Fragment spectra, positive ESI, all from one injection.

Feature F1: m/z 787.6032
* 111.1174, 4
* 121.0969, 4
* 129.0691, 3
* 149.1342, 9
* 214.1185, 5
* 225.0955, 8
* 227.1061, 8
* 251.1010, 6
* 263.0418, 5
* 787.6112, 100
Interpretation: Small ions: 121.0969 C4H13N2O2+, 111.1174 C8H15+. No formula scored well. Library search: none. RT 11.0 min.

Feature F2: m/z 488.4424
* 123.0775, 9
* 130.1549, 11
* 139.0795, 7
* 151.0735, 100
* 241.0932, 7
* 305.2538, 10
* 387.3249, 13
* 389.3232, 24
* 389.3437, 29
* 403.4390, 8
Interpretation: Candidate ion formulas, none certain: C27H58N3O4+ 0.09. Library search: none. RT 11.5 min.

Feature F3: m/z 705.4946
* 273.1043, 10
* 327.0674, 15
* 367.1073, 12 "C21H20O4P+"
* 453.2185, 57 "C27H34O4P+"
* 454.1884, 12
* 579.2858, 12
* 579.3607, 100 "C36H52O4P+ (C9H18 lost)"
* 580.3619, 32
* 581.4053, 10
* 705.5010, 77 "precursor"
Interpretation: Ion formula probably C45H70O4P+. This scan alone may not settle the call. (p = 0.54). RT 12.0 min.

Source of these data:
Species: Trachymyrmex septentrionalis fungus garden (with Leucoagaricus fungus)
Instrument: maXis
Method: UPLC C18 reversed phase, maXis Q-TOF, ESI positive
Latitude and longitude as deposited: 34.39 N, 79.00 W
Material: fungus garden
Health: healthy
Setting: North Carolina (colony collection site)
Extract: dichloromethane-methanol 2:1
Project: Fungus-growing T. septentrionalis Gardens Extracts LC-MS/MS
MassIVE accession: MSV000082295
